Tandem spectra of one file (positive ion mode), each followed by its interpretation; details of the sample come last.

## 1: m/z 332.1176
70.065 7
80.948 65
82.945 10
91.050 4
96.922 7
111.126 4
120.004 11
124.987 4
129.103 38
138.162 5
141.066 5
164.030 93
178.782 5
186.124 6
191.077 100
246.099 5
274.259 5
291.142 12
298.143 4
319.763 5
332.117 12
By mass alone: 129.103 C6H13N2O+, 70.065 C4H8N+. No confident formula. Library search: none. Eluted at 30 s.

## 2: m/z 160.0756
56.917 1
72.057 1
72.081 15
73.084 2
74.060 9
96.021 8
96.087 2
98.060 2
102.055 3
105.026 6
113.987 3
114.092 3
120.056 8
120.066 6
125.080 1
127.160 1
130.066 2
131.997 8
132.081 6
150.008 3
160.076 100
Best ion formula, uncertain: C10H10NO+. Eluted at 59 s.

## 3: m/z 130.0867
84.081 100 C5H10N+ (loss of CH2O2)
85.084 6
90.055 28 C3H8NO2+ (loss of C3H4)
130.087 53 precursor
Tentatively Pipecolic acid, O=C(O)C1CCCCN1 (C6H11NO2, [M+H]+). Likely class: Carboxylic acids and derivatives. Estimated probability 0.65. Eluted at 29 s.
Ranked candidates for C6H11NO2 [M+H]+: Pipecolic acid, O=C(O)C1CCCCN1, p=65%; other, p=35%

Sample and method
Organism: Staphylococcus aureus
Mass spectrometer: Q Exactive
Preparation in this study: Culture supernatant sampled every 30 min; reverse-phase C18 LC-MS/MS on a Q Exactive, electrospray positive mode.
Time: 190 min
Method: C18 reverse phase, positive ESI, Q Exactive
Medium: cation-adjusted Mueller-Hinton broth
Material: culture supernatant
Strain: USA300
Data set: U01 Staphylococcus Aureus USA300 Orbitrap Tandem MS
